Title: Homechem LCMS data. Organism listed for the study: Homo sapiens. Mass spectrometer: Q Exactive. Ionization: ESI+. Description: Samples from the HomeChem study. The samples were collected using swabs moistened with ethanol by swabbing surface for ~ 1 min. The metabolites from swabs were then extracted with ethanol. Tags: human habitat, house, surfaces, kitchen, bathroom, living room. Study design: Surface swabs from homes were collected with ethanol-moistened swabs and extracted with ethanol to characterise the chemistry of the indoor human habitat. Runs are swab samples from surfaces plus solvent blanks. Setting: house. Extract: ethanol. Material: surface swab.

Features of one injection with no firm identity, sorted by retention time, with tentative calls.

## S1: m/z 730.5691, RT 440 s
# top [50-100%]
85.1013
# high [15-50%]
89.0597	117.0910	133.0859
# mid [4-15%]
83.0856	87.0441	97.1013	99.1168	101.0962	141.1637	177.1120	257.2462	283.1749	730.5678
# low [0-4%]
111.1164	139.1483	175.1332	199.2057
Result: Likely formula C37H76O12 ([M+NH4]+, ion C37H80NO12+). A better scan would help confirm this. (p = 0.77).
Peaks: 83.0856 C6H11+; 85.1013 C6H13+; 87.0441 C4H7O2+; 89.0597 C4H9O2+; 97.1013 C7H13+; 99.1168 C7H15+; 101.0962 C6H13O+; 117.0910 C6H13O2+; 133.0859 C6H13O3+; 141.1637 C10H21+; 177.1120 C8H17O4+; 283.1749 C12H27O7+; 730.5678 C37H80NO12+ precursor
Candidates for C37H76O12 [M+NH4]+, with the chance of each: CCCCCCCCCCCCCCCOCCOCCOCCOCCOCCOCCOCCOCCOCCOCCOCCO: 27%; other: 73%

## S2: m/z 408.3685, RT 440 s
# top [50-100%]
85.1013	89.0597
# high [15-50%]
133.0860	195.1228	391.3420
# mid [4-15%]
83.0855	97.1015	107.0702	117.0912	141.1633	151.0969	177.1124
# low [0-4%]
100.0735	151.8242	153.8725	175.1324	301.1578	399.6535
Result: Tentatively 2-[2-[2-(2-tetradecoxyethoxy)ethoxy]ethoxy]ethanol, CCCCCCCCCCCCCCOCCOCCOCCOCCO or a related isomer (C22H46O5, [M+NH4]+). (p = 0.51).
Peaks: 83.0855 C6H11+; 85.1013 C6H13+; 97.1015 C7H13+; 107.0702 C4H11O3+; 117.0912 C6H13O2+; 141.1633 C10H21+; 151.0969 C6H15O4+; 195.1228 C8H19O5+; 391.3420 C22H47O5+ (NH3 lost)
Candidates for C22H46O5 [M+NH4]+, with the chance of each: CCCCCCCCCCOCC(C)OCC(C)OCC(C)OCC(C)O: 25%; 2-[2-[2-(2-tetradecoxyethoxy)ethoxy]ethoxy]ethanol, CCCCCCCCCCCCCCOCCOCCOCCOCCO: 14%; 1-[2-[2-[2-(2-butoxyethoxy)ethoxy]ethoxy]ethoxy]decane, CCCCCCCCCCOCCOCCOCCOCCOCCCC: 10%; other: 51%

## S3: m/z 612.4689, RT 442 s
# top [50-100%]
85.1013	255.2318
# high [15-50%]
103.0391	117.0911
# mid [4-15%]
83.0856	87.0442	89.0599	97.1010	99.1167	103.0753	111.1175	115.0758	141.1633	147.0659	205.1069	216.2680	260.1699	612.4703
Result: Likely formula C31H62O10 ([M+NH4]+, ion C31H66NO10+). A better scan would help confirm this. (p = 0.74).
Peaks: 83.0856 C6H11+; 85.1013 C6H13+; 87.0442 C4H7O2+; 89.0599 C4H9O2+; 97.1010 C7H13+; 99.1167 C7H15+; 103.0391 C4H7O3+; 103.0753 C5H11O2+; 111.1175 C8H15+; 115.0758 C6H11O2+; 117.0911 C6H13O2+; 141.1633 C10H21+; 147.0659 C6H11O4+; 205.1069 C9H17O5+; 255.2318 C16H31O2+; 612.4703 C31H66NO10+ precursor
Candidates for C31H62O10 [M+NH4]+, with the chance of each: CCCCCCCCCCCCCOCCOCCOCCOCCOCCOCCOCCOCCC(=O)OC: 7%; CCCCCCCCCCCCCCCOCCOCCOCCOCCOCCOCCOCCOCC(=O)O: 3%; other: 90%

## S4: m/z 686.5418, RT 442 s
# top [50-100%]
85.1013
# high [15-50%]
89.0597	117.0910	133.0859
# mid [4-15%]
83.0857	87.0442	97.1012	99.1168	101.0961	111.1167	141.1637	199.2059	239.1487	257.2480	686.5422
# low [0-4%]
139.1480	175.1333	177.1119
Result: Tentatively CCCCCCCCCCCCCCCOCCOCCOCCOCCOCCOCCOCCOCCOCCOCCO or a related isomer (C35H72O11, [M+NH4]+). (p = 0.52).
Peaks: 83.0857 C6H11+; 85.1013 C6H13+; 87.0442 C4H7O2+; 89.0597 C4H9O2+; 97.1012 C7H13+; 99.1168 C7H15+; 101.0961 C6H13O+; 111.1167 C8H15+; 117.0910 C6H13O2+; 133.0859 C6H13O3+; 141.1637 C10H21+; 199.2059 C13H27O+; 239.1487 C10H23O6+; 257.2480 C16H33O2+; 686.5422 C35H76NO11+ precursor

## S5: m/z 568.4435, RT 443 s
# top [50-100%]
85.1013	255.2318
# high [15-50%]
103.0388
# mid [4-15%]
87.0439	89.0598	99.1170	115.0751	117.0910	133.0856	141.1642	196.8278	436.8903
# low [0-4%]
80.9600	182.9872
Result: Ion formula probably C29H62NO9+. A better scan would help confirm this. (p = 0.73).
Peaks: 85.1013 C6H13+; 87.0439 C4H7O2+; 89.0598 C4H9O2+; 99.1170 C7H15+; 103.0388 C4H7O3+; 115.0751 C6H11O2+; 117.0910 C6H13O2+; 133.0856 C6H13O3+; 141.1642 C10H21+; 255.2318 C16H31O2+
Candidates for C29H58O9 [M+NH4]+, with the chance of each: CCCCCCCCCCCCCCCOCCOCCOCCOCCOCCOCCOCC(=O)O: 42%; other: 58%

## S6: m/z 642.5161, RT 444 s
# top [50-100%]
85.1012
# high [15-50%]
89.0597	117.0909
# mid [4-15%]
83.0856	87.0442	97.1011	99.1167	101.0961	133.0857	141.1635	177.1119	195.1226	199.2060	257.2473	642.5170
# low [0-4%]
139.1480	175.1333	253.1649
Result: Likely formula C33H68O10 ([M+NH4]+, ion C33H72NO10+). Likely class: Organooxygen compounds. (p = 0.80).
Peaks: 83.0856 C6H11+; 85.1012 C6H13+; 87.0442 C4H7O2+; 89.0597 C4H9O2+; 97.1011 C7H13+; 99.1167 C7H15+; 101.0961 C6H13O+; 117.0909 C6H13O2+; 133.0857 C6H13O3+; 141.1635 C10H21+; 177.1119 C8H17O4+; 195.1226 C8H19O5+; 199.2060 C13H27O+; 257.2473 C16H33O2+; 642.5170 C33H72NO10+ precursor
Candidates for C33H68O10 [M+NH4]+, with the chance of each: CCCCCCCCCCOCC(C)OCC(C)OCC(C)OCC(C)OCC(C)OCCOCCOCCOCCO (in silico): 19%; other: 81%

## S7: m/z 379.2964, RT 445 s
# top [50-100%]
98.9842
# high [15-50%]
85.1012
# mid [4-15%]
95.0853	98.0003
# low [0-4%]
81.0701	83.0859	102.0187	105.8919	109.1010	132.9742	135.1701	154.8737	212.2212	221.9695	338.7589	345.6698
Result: Ion formula probably C20H44O4P+. A better scan would help confirm this. (p = 0.83).
Peaks: 85.1012 C6H13+; 95.0853 C7H11+; 98.9842 H4O4P+
Candidates for C20H43O4P [M+H]+, with the chance of each: didecyl hydrogen phosphate, CCCCCCCCCCOP(=O)(O)OCCCCCCCCCC: 11%; icosyl dihydrogen phosphate, CCCCCCCCCCCCCCCCCCCCOP(=O)(O)O: 4%; bis(3,7-dimethyloctyl) hydrogen phosphate, CC(C)CCCC(C)CCOP(=O)(O)OCCC(C)CCCC(C)C: 4%; butan-2-yl hexadecyl hydrogen phosphate, CCCCCCCCCCCCCCCCOP(=O)(O)OC(C)CC: 3%; tert-butyl hexadecyl hydrogen phosphate, CCCCCCCCCCCCCCCCOP(=O)(O)OC(C)(C)C: 3%; other: 75%

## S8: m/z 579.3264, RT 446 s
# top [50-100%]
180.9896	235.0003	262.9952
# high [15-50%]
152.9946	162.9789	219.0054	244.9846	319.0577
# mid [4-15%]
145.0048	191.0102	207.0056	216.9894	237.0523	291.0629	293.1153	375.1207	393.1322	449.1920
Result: Ion formula probably C28H52O10P+. (p = 0.67).
Peaks: 145.0048 C5H6O3P+; 152.9946 C3H6O5P+; 162.9789 C4H4O5P+; 180.9896 C4H6O6P+; 191.0102 C6H8O5P+; 207.0056 C6H8O6P+; 216.9894 C7H6O6P+; 219.0054 C7H8O6P+; 235.0003 C7H8O7P+; 237.0523 C8H14O6P+; 244.9846 C8H6O7P+; 262.9952 C8H8O8P+; 291.0629 C11H16O7P+; 293.1153 C12H22O6P+; 393.1322 C16H26O9P+; 449.1920 C20H34O9P+

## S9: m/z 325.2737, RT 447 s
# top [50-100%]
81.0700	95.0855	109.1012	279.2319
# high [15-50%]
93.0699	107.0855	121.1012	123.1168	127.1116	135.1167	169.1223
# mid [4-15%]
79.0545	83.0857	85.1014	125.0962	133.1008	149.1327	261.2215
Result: Likely formula C20H36O3 ([M+H]+, ion C20H37O3+). (p = 0.88).
Peaks: 79.0545 C6H7+; 81.0700 C6H9+; 83.0857 C6H11+; 85.1014 C6H13+; 93.0699 C7H9+; 95.0855 C7H11+; 107.0855 C8H11+; 109.1012 C8H13+; 121.1012 C9H13+; 123.1168 C9H15+; 125.0962 C8H13O+; 127.1116 C8H15O+; 133.1008 C10H13+; 135.1167 C10H15+; 149.1327 C11H17+; 169.1223 C10H17O2+; 261.2215 C18H29O+ (C2H8O2 lost); 279.2319 C18H31O2+ (C2H6O lost)

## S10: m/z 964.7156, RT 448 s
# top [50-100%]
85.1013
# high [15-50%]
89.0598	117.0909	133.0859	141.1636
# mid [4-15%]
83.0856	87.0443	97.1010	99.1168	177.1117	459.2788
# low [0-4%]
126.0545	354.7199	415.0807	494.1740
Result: Likely formula C48H98O17 ([M+NH4]+, ion C48H102NO17+). (p = 0.80).
Peaks: 83.0856 C6H11+; 85.1013 C6H13+; 87.0443 C4H7O2+; 89.0598 C4H9O2+; 97.1010 C7H13+; 99.1168 C7H15+; 117.0909 C6H13O2+; 133.0859 C6H13O3+; 141.1636 C10H21+; 177.1117 C8H17O4+; 459.2788 C20H43O11+
Candidates for C48H98O17 [M+NH4]+, with the chance of each: CCCCCCCCCCOCC(C)OCC(C)OCC(C)OCC(C)OCC(C)OCC(C)OCCOCCOCCOCCOCCOCCOCCOCCOCCOCCO (in silico): 19%; other: 81%

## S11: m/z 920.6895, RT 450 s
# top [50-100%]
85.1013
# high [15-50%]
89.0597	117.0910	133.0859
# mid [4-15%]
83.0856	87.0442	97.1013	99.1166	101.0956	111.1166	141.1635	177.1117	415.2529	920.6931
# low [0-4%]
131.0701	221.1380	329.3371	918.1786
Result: Ion formula probably C46H98NO16+. (p = 0.57).
Peaks: 83.0856 C6H11+; 85.1013 C6H13+; 87.0442 C4H7O2+; 89.0597 C4H9O2+; 97.1013 C7H13+; 99.1166 C7H15+; 101.0956 C6H13O+; 111.1166 C8H15+; 117.0910 C6H13O2+; 133.0859 C6H13O3+; 141.1635 C10H21+; 177.1117 C8H17O4+; 415.2529 C18H39O10+; 920.6931 C46H98NO16+ precursor
Candidates for C46H94O16 [M+NH4]+, with the chance of each: CCCCCCCCCCOCC(C)OCC(C)OCC(C)OCC(C)OCC(C)OCC(C)OCCOCCOCCOCCOCCOCCOCCOCCOCCO (in silico): 16%; other: 84%

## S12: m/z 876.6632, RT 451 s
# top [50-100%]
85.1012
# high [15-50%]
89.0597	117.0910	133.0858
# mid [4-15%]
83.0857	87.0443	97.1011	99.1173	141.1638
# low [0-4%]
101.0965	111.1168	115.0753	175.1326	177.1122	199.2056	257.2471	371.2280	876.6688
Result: Likely formula C44H90O15 ([M+NH4]+, ion C44H94NO15+). (p = 0.74).
Peaks: 83.0857 C6H11+; 85.1012 C6H13+; 87.0443 C4H7O2+; 89.0597 C4H9O2+; 97.1011 C7H13+; 99.1173 C7H15+; 117.0910 C6H13O2+; 133.0858 C6H13O3+; 141.1638 C10H21+; 876.6688 C44H94NO15+ precursor
Candidates for C44H90O15 [M+NH4]+, with the chance of each: CCCCCCCCCCOCC(C)OCC(C)OCC(C)OCC(C)OCC(C)OCC(C)OCCOCCOCCOCCOCCOCCOCCOCCO (in silico): 19%; other: 81%

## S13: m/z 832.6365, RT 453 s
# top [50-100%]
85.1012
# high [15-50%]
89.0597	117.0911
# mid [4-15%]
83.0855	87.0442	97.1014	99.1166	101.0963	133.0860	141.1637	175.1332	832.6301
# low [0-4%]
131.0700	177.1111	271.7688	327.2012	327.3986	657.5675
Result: Tentatively CCCCCCCCCCCCCCCCOCCOCCOCCOCCOCCOCCOCCOCCOCCOCCOCCOCCOCCO or a related isomer (C42H86O14, [M+NH4]+). A better scan would help confirm this. (p = 0.51).
Peaks: 83.0855 C6H11+; 85.1012 C6H13+; 87.0442 C4H7O2+; 89.0597 C4H9O2+; 97.1014 C7H13+; 99.1166 C7H15+; 101.0963 C6H13O+; 117.0911 C6H13O2+; 133.0860 C6H13O3+; 141.1637 C10H21+; 175.1332 C9H19O3+; 832.6301 C42H90NO14+ precursor

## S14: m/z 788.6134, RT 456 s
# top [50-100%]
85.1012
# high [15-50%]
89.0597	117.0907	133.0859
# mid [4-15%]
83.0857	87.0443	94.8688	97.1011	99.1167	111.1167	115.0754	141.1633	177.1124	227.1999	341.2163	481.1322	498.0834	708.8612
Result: Likely formula C40H82O13 ([M+NH4]+, ion C40H86NO13+). (p = 0.73).
Peaks: 83.0857 C6H11+; 85.1012 C6H13+; 87.0443 C4H7O2+; 89.0597 C4H9O2+; 97.1011 C7H13+; 99.1167 C7H15+; 111.1167 C8H15+; 115.0754 C6H11O2+; 117.0907 C6H13O2+; 133.0859 C6H13O3+; 141.1633 C10H21+; 177.1124 C8H17O4+; 227.1999 C14H27O2+; 341.2163 C15H33O8+
Candidates for C40H82O13 [M+NH4]+, with the chance of each: CCCCCCCCCCOCC(C)OCC(C)OCC(C)OCC(C)OCC(C)OCC(C)OCCOCCOCCOCCOCCOCCO (in silico): 22%; other: 78%

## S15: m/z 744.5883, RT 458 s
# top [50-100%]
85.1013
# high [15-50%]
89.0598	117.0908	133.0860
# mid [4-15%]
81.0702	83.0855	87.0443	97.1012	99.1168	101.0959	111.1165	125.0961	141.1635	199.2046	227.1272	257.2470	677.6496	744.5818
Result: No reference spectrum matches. No confident formula. Low-mass fragments fit 141.1635 C10H21+, 133.0860 C6H13O3+, 125.0961 C8H13O+, 117.0908 C6H13O2+, 111.1165 C8H15+, 101.0959 C6H13O+, 99.1168 C7H15+, 97.1012 C7H13+, 89.0598 C4H9O2+, 87.0443 C4H7O2+, 85.1013 C6H13+, 83.0855 C6H11+, 81.0702 C6H9+. Commonly read as 133.0860 (polyethylene glycol unit), 89.0598 (polyethylene glycol unit), though other structures fit.

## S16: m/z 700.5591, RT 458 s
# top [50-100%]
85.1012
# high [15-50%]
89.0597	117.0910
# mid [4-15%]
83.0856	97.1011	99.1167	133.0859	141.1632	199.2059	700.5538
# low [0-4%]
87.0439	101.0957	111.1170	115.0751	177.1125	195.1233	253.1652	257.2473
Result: Likely formula C36H74O11 ([M+NH4]+, ion C36H78NO11+). (p = 0.74).
Peaks: 83.0856 C6H11+; 85.1012 C6H13+; 89.0597 C4H9O2+; 97.1011 C7H13+; 99.1167 C7H15+; 117.0910 C6H13O2+; 133.0859 C6H13O3+; 141.1632 C10H21+; 199.2059 C13H27O+; 700.5538 C36H78NO11+ precursor
Candidates for C36H74O11 [M+NH4]+, with the chance of each: CCCCCCCCCCOCC(C)OCC(C)OCC(C)OCC(C)OCC(C)OCC(C)OCCOCCOCCOCCO (in silico): 19%; other: 81%

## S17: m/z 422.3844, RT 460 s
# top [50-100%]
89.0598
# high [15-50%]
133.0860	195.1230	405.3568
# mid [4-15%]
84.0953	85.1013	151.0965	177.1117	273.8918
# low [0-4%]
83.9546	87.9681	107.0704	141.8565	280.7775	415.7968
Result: Tentatively 2-[2-[2-(2-pentadecoxyethoxy)ethoxy]ethoxy]ethanol, CCCCCCCCCCCCCCCOCCOCCOCCOCCO or a related isomer (C23H48O5, [M+NH4]+). (p = 0.50).
Peaks: 85.1013 C6H13+; 151.0965 C6H15O4+; 195.1230 C8H19O5+; 405.3568 C23H49O5+ (NH3 lost)
Candidates for C23H48O5 [M+NH4]+, with the chance of each: 2-[2-[2-(2-pentadecoxyethoxy)ethoxy]ethoxy]ethanol, CCCCCCCCCCCCCCCOCCOCCOCCOCCO: 50%; other: 50%

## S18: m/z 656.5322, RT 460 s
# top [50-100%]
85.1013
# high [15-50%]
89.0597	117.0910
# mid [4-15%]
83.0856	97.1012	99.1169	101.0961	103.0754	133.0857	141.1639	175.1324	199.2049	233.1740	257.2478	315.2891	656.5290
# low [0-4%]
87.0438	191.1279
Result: Likely formula C34H70O10 ([M+NH4]+, ion C34H74NO10+). (p = 0.90).
Peaks: 83.0856 C6H11+; 85.1013 C6H13+; 97.1012 C7H13+; 99.1169 C7H15+; 101.0961 C6H13O+; 103.0754 C5H11O2+; 117.0910 C6H13O2+; 141.1639 C10H21+; 175.1324 C9H19O3+; 199.2049 C13H27O+; 233.1740 C12H25O4+; 257.2478 C16H33O2+; 315.2891 C19H39O3+; 656.5290 C34H74NO10+ precursor
Candidates for C34H70O10 [M+NH4]+, with the chance of each: CCCCCCCCCCOCC(C)OCC(C)OCC(C)OCC(C)OCC(C)OCC(C)OCCOCCOCCO (in silico): 21%; other: 79%

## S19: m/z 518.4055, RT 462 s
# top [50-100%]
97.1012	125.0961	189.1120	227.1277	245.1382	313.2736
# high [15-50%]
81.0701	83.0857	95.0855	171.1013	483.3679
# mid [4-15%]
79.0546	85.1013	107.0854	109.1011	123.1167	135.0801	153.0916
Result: Ion formula probably C28H56NO7+.
Peaks: 79.0546 C6H7+; 81.0701 C6H9+; 83.0857 C6H11+; 85.1013 C6H13+; 95.0855 C7H11+; 97.1012 C7H13+; 107.0854 C8H11+; 109.1011 C8H13+; 123.1167 C9H15+; 125.0961 C8H13O+; 135.0801 C9H11O+; 153.0916 C9H13O2+; 171.1013 C9H15O3+; 189.1120 C9H17O4+; 227.1277 C12H19O4+; 245.1382 C12H21O5+; 313.2736 C19H37O3+; 483.3679 C28H51O6+ (H2O + NH3 lost)

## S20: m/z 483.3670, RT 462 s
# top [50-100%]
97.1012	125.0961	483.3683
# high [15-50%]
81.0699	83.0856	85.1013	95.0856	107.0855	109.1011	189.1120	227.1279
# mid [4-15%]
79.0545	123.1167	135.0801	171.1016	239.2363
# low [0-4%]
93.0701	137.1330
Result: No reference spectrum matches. Candidate ion formulas, none certain: C28H51O6+ (score 0.88, explains 98%). Top candidate: [M+H]+ of C28H50O6. Under C28H51O6+: main product ions: 239.2363 C16H31O+, 227.1279 C12H19O4+, 189.1120 C9H17O4+, 171.1016 C9H15O3+, 137.1330 C10H17+, 135.0801 C9H11O+, 125.0961 C8H13O+, 123.1167 C9H15+, 109.1011 C8H13+, 107.0855 C8H11+, 97.1012 C7H13+, 95.0856 C7H11+, 93.0701 C7H9+, 85.1013 C6H13+, 83.0856 C6H11+, 81.0699 C6H9+, 79.0545 C6H7+.

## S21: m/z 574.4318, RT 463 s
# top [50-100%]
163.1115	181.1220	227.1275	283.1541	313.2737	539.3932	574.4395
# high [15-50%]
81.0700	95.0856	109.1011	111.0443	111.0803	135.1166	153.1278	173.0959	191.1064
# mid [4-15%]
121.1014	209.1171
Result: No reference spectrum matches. Candidate ion formulas, none certain: C31H60NO8+ (score 0.77, explains 100%). Under C31H60NO8+: peaks explained: 539.3932 C31H55O7+, 313.2737 C19H37O3+, 283.1541 C15H23O5+, 227.1275 C12H19O4+, 209.1171 C12H17O3+, 191.1064 C12H15O2+, 181.1220 C11H17O2+, 173.0959 C12H13O+, 163.1115 C11H15O+, 153.1278 C10H17O+, 135.1166 C10H15+, 121.1014 C9H13+, 111.0803 C7H11O+, 111.0443 C6H7O2+, 109.1011 C8H13+, 95.0856 C7H11+, 81.0700 C6H9+. Mass differences fit H2O + NH3 to 539.3932.

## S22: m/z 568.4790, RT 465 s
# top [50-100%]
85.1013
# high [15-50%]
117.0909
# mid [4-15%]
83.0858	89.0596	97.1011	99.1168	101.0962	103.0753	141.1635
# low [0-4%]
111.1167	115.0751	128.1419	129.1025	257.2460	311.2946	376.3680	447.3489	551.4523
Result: Tentatively CCCCCCCCCCCCOCC(C)OCC(C)OCC(C)OCC(C)OCCOCCOCCO or a related isomer (C30H62O8, [M+NH4]+). (p = 0.51).
Peaks: 83.0858 C6H11+; 85.1013 C6H13+; 97.1011 C7H13+; 99.1168 C7H15+; 101.0962 C6H13O+; 103.0753 C5H11O2+; 117.0909 C6H13O2+; 141.1635 C10H21+

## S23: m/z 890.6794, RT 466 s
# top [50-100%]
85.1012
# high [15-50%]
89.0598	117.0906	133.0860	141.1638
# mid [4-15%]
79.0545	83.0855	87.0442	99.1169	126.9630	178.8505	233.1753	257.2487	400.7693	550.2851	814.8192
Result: Ion formula probably C45H96NO15+. (p = 0.61).
Peaks: 79.0545 C6H7+; 83.0855 C6H11+; 85.1012 C6H13+; 87.0442 C4H7O2+; 89.0598 C4H9O2+; 99.1169 C7H15+; 117.0906 C6H13O2+; 133.0860 C6H13O3+; 141.1638 C10H21+; 233.1753 C12H25O4+
Candidates for C45H92O15 [M+NH4]+, with the chance of each: CCCCCCCCCCOCC(C)OCC(C)OCC(C)OCC(C)OCC(C)OCC(C)OCC(C)OCCOCCOCCOCCOCCOCCOCCO (in silico): 19%; other: 81%

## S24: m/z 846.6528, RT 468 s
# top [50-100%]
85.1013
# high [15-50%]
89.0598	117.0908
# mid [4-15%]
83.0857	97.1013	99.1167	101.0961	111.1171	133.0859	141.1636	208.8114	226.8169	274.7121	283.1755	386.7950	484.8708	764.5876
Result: Ion formula probably C43H92NO14+. (p = 0.70).
Peaks: 83.0857 C6H11+; 85.1013 C6H13+; 89.0598 C4H9O2+; 97.1013 C7H13+; 99.1167 C7H15+; 101.0961 C6H13O+; 111.1171 C8H15+; 117.0908 C6H13O2+; 133.0859 C6H13O3+; 141.1636 C10H21+; 283.1755 C12H27O7+; 764.5876 C41H82NO11+ (C2H10O3 lost)
Candidates for C43H88O14 [M+NH4]+, with the chance of each: CCCCCCCCCCOCC(C)OCC(C)OCC(C)OCC(C)OCC(C)OCC(C)OCC(C)OCCOCCOCCOCCOCCOCCO (in silico): 16%; other: 84%

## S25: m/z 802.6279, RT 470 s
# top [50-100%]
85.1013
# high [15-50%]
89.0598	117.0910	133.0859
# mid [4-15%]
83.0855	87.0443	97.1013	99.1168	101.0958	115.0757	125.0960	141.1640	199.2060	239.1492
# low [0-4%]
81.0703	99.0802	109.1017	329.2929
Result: Likely formula C41H84O13 ([M+NH4]+, ion C41H88NO13+). (p = 0.88).
Peaks: 83.0855 C6H11+; 85.1013 C6H13+; 87.0443 C4H7O2+; 89.0598 C4H9O2+; 97.1013 C7H13+; 99.1168 C7H15+; 101.0958 C6H13O+; 115.0757 C6H11O2+; 117.0910 C6H13O2+; 125.0960 C8H13O+; 133.0859 C6H13O3+; 141.1640 C10H21+; 199.2060 C13H27O+; 239.1492 C10H23O6+
Candidates for C41H84O13 [M+NH4]+, with the chance of each: CCCCCCCCCCOCC(C)OCC(C)OCC(C)OCC(C)OCC(C)OCC(C)OCC(C)OCCOCCOCCOCCOCCO (in silico): 19%; other: 81%
